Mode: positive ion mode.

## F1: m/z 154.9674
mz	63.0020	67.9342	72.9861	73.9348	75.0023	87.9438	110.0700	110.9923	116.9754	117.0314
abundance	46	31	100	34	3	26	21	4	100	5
Likely inorganic or metal-containing ion. (p = 0.80). Retention 1429 s.

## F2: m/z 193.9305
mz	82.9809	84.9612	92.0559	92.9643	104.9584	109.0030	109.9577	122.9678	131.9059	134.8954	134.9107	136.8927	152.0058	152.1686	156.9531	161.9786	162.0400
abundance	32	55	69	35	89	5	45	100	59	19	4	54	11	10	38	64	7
Likely inorganic or metal-containing ion. (p = 0.65). Retention 1437 s.

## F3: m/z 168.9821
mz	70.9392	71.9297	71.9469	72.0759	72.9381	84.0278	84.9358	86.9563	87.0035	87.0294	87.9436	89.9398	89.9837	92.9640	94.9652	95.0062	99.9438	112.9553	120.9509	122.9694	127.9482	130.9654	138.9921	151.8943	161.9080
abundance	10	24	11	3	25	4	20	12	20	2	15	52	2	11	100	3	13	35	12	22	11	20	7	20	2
Likely inorganic or metal-containing ion. (p = 0.65). Retention 1440 s.

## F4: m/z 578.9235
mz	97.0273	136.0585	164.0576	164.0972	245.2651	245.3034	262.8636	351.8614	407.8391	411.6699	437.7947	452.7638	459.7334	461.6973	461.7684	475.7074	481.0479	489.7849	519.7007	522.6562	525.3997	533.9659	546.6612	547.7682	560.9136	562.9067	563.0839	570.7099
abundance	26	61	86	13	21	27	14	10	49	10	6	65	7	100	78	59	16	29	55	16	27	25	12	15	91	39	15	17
Likely inorganic or metal-containing ion. (p = 0.65). Retention 1437 s.

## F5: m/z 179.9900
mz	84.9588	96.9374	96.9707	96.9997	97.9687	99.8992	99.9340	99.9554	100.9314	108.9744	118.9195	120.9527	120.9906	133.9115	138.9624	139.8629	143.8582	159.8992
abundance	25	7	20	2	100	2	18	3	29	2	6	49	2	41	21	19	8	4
Likely inorganic or metal-containing ion. (p = 0.65). Retention 1423 s.

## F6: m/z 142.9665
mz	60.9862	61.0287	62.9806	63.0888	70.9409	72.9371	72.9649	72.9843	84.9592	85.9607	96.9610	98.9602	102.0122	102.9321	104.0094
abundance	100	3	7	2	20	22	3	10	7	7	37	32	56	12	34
Likely inorganic or metal-containing ion. (p = 0.80). Retention 1426 s.

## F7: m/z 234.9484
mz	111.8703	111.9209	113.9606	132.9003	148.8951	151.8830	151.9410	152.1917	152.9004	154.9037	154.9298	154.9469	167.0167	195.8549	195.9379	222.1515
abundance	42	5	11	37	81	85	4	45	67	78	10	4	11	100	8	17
Likely inorganic or metal-containing ion. (p = 0.65). Retention 1432 s.

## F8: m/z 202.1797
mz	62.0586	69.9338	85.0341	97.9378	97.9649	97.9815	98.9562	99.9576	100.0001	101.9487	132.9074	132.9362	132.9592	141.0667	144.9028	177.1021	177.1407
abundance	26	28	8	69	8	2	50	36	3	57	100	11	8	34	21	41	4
Composition C11H24NO2+; not identified further. This scan alone may not settle the call. Much of the strong signal is not assigned to this ion. Retention 1431 s.

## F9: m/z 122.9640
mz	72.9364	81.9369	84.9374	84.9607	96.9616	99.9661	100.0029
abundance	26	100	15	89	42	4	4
Likely inorganic or metal-containing ion. (p = 0.80). Retention 1439 s.

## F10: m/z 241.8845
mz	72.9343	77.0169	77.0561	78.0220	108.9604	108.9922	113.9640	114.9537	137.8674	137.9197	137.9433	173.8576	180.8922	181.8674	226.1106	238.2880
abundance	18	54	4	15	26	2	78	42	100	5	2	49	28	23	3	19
Likely inorganic or metal-containing ion. (p = 0.65). Retention 1435 s.

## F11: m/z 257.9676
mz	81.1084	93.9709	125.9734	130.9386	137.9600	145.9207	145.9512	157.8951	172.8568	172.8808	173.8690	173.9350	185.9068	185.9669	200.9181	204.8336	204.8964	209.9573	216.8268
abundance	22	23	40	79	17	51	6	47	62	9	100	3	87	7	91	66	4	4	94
Likely inorganic or metal-containing ion. (p = 0.65). Retention 1426 s.

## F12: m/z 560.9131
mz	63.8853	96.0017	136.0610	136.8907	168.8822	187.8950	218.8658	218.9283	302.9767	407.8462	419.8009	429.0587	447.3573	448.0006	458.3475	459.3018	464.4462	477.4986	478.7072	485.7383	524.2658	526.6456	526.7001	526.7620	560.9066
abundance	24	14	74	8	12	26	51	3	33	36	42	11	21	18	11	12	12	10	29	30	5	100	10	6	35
Likely inorganic or metal-containing ion. (p = 0.65). Retention 1432 s.

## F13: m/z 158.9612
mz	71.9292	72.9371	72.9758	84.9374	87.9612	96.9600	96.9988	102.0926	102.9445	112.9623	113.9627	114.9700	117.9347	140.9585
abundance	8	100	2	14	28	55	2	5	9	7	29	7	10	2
Likely inorganic or metal-containing ion. (p = 0.80). Retention 1423 s.

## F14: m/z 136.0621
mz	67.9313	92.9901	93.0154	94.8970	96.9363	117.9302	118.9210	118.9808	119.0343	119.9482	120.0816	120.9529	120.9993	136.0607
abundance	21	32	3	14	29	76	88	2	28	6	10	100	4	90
Ion formula probably C5H6N5+. This scan alone may not settle the call. Much of the strong signal is not assigned to this ion. Retention 1437 s.

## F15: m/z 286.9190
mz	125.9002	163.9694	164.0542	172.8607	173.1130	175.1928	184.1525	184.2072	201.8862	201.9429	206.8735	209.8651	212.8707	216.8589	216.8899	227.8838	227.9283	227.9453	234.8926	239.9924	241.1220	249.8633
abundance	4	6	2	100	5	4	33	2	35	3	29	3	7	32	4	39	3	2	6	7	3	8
Likely inorganic or metal-containing ion. (p = 0.65). Retention 1437 s.

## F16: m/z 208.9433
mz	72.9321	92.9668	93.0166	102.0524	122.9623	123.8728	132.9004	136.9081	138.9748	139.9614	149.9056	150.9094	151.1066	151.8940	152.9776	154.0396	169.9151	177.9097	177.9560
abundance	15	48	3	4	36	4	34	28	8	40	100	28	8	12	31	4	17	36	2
Likely inorganic or metal-containing ion. (p = 0.65). Retention 1435 s.

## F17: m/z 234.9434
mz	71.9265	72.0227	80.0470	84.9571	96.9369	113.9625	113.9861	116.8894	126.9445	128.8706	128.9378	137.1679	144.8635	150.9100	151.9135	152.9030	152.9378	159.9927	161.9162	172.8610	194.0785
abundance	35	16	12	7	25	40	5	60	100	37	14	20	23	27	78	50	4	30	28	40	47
Likely inorganic or metal-containing ion. (p = 0.65). Retention 1429 s.

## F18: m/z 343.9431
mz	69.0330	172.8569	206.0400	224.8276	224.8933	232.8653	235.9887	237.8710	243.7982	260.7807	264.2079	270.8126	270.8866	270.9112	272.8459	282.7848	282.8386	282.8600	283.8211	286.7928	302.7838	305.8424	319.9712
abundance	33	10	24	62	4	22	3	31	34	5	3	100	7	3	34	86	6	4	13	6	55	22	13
Likely inorganic or metal-containing ion. (p = 0.65). Retention 1437 s.

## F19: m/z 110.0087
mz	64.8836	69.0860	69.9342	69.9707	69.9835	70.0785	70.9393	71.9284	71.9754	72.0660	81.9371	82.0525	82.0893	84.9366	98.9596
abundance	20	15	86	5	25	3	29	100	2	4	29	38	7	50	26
Likely inorganic or metal-containing ion. (p = 0.65). Retention 1431 s.

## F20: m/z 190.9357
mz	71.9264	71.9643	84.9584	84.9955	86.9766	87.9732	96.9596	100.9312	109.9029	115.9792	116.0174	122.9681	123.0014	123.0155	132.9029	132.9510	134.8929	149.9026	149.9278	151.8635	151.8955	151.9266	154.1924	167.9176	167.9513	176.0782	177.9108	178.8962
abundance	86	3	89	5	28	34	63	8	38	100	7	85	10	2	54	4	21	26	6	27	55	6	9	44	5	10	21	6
Likely inorganic or metal-containing ion. (p = 0.65). Retention 1424 s.

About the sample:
Source: Homo sapiens
Instrument: 6540 Q-TOF LC/MS
Preparation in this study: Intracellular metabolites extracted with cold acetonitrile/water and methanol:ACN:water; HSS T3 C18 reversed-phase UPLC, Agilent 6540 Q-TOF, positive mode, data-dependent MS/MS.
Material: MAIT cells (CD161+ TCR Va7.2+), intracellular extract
Treatment: unstimulated control
Time: 16 h
Data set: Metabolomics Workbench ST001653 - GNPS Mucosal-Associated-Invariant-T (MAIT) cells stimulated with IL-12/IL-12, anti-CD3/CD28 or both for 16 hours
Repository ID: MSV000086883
